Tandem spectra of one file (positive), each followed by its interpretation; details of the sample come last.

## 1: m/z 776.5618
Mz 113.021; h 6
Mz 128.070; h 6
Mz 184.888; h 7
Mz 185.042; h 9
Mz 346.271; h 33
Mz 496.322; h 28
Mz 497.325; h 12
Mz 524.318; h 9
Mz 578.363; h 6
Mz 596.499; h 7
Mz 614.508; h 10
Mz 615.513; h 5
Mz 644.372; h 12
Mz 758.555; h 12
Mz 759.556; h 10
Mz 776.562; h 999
Tentative composition C43H79NNaO9+. Retention time: 7.9 min.
Annotated peaks: 113.021 C3H6NaO3+; 128.070 C6H10NO2+; 185.042 C6H10NaO5+; 346.271 C20H37NNaO2+; 496.322 C25H47NNaO7+; 524.318 C26H47NNaO8+; 578.363 C30H53NNaO8+; 596.499 C37H67NNaO3+; 776.562 precursor

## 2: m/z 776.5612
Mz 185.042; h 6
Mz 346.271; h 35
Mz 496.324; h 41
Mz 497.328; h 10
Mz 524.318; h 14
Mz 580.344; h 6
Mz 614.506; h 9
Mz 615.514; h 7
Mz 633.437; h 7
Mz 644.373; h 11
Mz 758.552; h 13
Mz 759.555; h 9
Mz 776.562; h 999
Tentative composition C43H79NNaO9+. Retention time: 8.0 min.
Annotated peaks: 185.042 C6H10NaO5+; 346.271 C20H37NNaO2+; 580.344 C29H51NNaO9+; 758.552 C43H77NNaO8+; 776.562 precursor

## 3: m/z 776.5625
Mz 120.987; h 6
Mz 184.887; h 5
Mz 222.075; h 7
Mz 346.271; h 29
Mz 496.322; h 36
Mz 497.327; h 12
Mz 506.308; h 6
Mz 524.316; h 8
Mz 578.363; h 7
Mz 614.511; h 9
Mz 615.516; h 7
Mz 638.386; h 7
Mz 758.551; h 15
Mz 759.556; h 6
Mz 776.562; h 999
Tentative composition C43H79NNaO9+. Retention time: 8.5 min.
Annotated peaks: 222.075 C11H12NO4+; 346.271 C20H37NNaO2+; 496.322 C25H47NNaO7+; 506.308 C26H45NNaO7+; 524.316 C26H47NNaO8+; 578.363 C30H53NNaO8+; 615.516 C36H71O7+; 758.551 C43H77NNaO8+; 776.562 precursor

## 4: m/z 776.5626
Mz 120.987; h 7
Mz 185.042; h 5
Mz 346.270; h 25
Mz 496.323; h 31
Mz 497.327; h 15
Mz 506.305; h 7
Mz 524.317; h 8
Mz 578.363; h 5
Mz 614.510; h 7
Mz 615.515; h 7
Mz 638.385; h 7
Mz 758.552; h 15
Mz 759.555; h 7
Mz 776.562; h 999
Tentative composition C43H79NNaO9+. Retention time: 8.6 min.
Annotated peaks: 185.042 C6H10NaO5+; 346.270 C20H37NNaO2+; 496.323 C25H47NNaO7+; 524.317 C26H47NNaO8+; 578.363 C30H53NNaO8+; 614.510 C37H69NNaO4+; 758.552 C43H77NNaO8+; 776.562 precursor

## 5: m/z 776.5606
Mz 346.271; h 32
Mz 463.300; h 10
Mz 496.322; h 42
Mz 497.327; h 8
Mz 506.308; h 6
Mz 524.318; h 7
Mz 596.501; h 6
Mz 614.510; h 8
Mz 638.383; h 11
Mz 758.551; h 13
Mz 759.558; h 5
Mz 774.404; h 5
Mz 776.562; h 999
Tentative composition C43H79NNaO9+. Retention time: 8.6 min.
Annotated peaks: 346.271 C20H37NNaO2+; 463.300 C25H44NaO6+; 496.322 C25H47NNaO7+; 506.308 C26H45NNaO7+; 524.318 C26H47NNaO8+; 596.501 C37H67NNaO3+; 614.510 C37H69NNaO4+; 758.551 C43H77NNaO8+; 759.558 C43H78NNaO8+•; 776.562 precursor

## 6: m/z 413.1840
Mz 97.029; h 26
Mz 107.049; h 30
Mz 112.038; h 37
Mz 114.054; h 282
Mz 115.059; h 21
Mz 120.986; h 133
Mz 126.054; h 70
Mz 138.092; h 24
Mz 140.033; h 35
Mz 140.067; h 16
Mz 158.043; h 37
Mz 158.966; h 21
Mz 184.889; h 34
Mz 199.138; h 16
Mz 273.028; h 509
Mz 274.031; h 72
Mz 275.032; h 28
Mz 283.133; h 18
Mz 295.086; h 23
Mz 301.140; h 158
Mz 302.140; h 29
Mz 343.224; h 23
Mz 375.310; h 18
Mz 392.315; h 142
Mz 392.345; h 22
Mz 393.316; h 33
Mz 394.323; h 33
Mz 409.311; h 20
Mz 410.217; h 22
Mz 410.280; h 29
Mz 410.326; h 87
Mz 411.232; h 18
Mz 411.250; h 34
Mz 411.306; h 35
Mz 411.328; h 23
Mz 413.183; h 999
[M+Na]+ of C22H31O4P; a weak lead is Isodecyl diphenyl phosphate, CC(C)CCCCCCCOP(=O)(Oc1ccccc1)Oc1ccccc1 or something close to it. Retention time: 8.8 min.

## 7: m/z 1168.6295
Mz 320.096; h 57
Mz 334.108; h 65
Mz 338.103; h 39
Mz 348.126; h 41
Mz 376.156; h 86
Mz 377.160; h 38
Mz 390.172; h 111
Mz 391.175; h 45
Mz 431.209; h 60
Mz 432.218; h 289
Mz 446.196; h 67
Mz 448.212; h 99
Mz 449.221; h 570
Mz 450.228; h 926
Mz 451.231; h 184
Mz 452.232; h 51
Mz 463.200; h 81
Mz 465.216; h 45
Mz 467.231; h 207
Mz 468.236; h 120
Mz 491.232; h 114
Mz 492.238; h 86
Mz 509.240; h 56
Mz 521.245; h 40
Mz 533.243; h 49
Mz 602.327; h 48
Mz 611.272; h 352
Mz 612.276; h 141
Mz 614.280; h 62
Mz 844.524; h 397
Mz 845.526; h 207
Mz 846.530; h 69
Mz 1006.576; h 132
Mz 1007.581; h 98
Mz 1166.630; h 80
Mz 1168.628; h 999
Losses from the precursor: C6H10O5 to 1006.576, C12H20O10 to 844.524. Retention time: 8.9 min.

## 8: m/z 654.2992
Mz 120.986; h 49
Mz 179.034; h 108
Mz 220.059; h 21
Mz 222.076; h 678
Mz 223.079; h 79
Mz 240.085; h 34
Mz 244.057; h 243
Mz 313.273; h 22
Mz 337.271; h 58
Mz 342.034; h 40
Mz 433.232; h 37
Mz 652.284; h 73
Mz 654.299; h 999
Tentative formulas, best first: C34H44N3O10+ 0.29. Retention time: 9.0 min.

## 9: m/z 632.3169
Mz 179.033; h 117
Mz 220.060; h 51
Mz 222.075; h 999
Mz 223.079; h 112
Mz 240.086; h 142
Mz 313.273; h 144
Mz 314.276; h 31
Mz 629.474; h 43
No annotation. Retention time: 9.0 min.

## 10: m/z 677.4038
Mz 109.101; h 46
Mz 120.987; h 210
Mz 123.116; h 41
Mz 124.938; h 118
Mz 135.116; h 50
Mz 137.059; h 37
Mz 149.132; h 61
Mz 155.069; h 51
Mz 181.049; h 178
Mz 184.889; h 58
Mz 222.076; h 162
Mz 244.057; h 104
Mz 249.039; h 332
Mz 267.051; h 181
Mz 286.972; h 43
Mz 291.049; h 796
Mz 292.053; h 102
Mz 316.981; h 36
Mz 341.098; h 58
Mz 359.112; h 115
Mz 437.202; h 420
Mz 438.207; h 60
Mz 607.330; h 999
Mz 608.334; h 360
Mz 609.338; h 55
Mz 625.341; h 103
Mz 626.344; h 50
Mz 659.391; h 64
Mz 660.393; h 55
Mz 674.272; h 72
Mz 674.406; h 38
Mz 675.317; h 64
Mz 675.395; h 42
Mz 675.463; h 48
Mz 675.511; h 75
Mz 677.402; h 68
Tentative composition C41H57O8+. Retention time: 9.3 min.

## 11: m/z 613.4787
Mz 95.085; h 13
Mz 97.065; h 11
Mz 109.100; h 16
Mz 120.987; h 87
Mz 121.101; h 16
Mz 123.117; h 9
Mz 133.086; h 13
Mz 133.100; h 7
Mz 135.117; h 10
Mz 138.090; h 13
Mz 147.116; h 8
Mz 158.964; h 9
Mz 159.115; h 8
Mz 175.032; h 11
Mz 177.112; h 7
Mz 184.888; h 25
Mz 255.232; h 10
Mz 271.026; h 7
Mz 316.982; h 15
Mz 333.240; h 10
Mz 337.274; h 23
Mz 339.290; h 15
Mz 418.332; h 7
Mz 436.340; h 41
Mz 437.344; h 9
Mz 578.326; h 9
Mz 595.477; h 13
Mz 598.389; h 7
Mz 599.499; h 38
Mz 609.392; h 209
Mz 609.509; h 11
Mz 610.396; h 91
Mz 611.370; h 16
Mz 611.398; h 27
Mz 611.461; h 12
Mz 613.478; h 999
Low-mass fragments fit 138.090 C8H12NO+, 133.086 C6H13O3+, 121.101 C9H13+, 109.100 C8H13+, 97.065 C6H9O+, 95.085 C7H11+. Retention time: 9.6 min.

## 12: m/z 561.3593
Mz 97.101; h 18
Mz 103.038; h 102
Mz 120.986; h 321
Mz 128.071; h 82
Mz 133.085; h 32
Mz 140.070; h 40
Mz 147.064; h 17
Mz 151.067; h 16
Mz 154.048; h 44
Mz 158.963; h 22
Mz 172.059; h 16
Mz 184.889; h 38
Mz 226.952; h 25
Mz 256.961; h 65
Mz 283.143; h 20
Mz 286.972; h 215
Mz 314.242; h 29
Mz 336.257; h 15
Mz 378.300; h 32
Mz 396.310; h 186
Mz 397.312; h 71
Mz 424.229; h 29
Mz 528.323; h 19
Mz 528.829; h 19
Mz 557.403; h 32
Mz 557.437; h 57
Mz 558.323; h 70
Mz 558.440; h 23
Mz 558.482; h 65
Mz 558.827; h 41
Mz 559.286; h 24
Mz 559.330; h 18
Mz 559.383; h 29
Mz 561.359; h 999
Low-mass fragments fit 140.070 C7H10NO2+, 133.085 C6H13O3+, 128.071 C6H10NO2+, 97.101 C7H13+. Retention time: 10.2 min.

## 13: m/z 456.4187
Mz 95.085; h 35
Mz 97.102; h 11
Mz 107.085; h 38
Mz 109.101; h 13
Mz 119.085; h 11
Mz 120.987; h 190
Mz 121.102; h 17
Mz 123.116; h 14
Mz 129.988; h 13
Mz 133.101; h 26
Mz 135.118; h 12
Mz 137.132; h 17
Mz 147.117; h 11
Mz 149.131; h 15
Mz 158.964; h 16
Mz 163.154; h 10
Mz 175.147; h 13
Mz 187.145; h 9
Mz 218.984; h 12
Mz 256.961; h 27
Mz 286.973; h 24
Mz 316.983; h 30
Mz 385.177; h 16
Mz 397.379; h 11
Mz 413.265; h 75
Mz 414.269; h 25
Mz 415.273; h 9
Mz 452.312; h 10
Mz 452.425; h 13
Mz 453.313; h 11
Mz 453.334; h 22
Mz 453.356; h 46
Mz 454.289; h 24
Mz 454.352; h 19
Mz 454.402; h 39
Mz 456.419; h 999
Tentative composition C31H54NO+. Retention time: 10.8 min.

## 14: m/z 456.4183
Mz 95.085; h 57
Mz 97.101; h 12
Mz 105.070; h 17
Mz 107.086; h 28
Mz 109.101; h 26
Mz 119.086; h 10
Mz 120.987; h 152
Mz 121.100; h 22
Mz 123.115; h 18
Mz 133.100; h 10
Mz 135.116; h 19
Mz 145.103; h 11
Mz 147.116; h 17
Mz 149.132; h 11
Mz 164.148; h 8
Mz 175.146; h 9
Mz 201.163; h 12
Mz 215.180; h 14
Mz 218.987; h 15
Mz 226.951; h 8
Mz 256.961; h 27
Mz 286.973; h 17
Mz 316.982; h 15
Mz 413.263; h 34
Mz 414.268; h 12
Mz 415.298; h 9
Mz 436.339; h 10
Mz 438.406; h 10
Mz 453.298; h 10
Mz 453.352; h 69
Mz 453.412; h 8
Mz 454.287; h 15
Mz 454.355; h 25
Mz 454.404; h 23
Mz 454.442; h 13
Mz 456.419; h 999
Tentative composition C31H54NO+. Retention time: 10.9 min.

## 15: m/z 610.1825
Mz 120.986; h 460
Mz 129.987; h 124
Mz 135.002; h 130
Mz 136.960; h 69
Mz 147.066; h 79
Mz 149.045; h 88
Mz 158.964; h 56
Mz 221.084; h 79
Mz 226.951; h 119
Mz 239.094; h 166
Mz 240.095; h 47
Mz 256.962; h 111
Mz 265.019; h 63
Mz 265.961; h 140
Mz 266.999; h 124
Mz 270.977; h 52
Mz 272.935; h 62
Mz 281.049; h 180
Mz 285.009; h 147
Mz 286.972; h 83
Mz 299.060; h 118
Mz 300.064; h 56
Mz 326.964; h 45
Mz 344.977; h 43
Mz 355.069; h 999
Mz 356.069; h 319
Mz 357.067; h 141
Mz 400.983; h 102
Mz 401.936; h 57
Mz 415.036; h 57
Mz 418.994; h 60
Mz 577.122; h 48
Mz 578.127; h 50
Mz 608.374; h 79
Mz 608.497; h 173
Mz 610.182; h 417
Low-mass fragments fit 149.045 C6H5N4O+, 147.066 C7H7N4+. Retention time: 11.1 min.

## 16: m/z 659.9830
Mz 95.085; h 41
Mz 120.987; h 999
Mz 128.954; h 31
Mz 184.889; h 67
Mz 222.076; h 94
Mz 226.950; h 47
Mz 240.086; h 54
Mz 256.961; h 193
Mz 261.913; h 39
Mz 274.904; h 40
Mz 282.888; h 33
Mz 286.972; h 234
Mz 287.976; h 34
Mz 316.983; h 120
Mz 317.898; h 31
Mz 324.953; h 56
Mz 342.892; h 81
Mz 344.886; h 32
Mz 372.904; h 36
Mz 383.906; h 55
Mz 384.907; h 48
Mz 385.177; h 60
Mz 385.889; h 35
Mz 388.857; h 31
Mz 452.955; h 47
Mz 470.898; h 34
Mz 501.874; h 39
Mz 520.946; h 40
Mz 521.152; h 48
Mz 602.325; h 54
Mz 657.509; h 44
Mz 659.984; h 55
Likely inorganic or metal-containing ion. Retention time: 11.3 min.

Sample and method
Source given for the study: culture-fungus
MS platform: maXis
Medium: rice
Method: maXis QTOF LC-MS
Material: fungal culture extract on rice medium
Study: Deep Sea Marine Fungus VLC Fractions
Keywords: Fungus, Marine, Solid media, Extracts
